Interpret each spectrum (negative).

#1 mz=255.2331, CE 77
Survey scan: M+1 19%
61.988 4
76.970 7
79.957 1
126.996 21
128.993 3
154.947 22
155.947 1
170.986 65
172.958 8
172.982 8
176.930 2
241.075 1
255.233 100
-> C16H31O2-; most likely C16H32O2 as [M-H]-. No structure assigned. Much of the strong signal is not assigned to this ion. RT 38 s.

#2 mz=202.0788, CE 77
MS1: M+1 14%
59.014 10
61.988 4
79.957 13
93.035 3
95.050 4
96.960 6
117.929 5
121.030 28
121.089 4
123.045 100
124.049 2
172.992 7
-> No confident match or formula. RT 39 s.

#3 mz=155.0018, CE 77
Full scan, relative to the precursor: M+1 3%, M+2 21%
41.999 3
43.019 3
49.008 4
55.019 14 "C3H3O- loss of H4O4S"
59.014 100 "C2H3O2- loss of CH4O3S"
67.019 12
73.030 4
76.970 12 "CHO2S- loss of C2H6O3"
96.960 4
98.001 5
111.009 9
111.082 19
129.093 9
154.999 3
-> Tentative composition C3H7O5S-. The call may need more than this one scan. Estimated probability 0.84. RT 40 s.
Structure candidates for C3H8O5S [M-H]-, most likely first: LLQ, O=S(=O)(O)CC(O)CO, p=0.45; 2,2-dihydroxypropane-1-sulfonic acid, CC(O)(O)CS(=O)(=O)O, p=0.03; something else, p=0.52

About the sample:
Source: Mus musculus
MS platform: Thermo orbitrap exploris 240
Preparation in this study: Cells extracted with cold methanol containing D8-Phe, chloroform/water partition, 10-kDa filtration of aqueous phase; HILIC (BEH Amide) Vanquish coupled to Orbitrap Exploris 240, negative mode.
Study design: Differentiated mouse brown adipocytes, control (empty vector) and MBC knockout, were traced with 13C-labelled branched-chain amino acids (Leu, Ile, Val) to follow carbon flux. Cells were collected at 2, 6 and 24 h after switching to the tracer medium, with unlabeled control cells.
This injection: genotype: control (empty vector); time: 24 h; treatment: 13C-labelled BCAA (Leu, Ile, Val) tracer; material: differentiated brown adipocytes
Dataset: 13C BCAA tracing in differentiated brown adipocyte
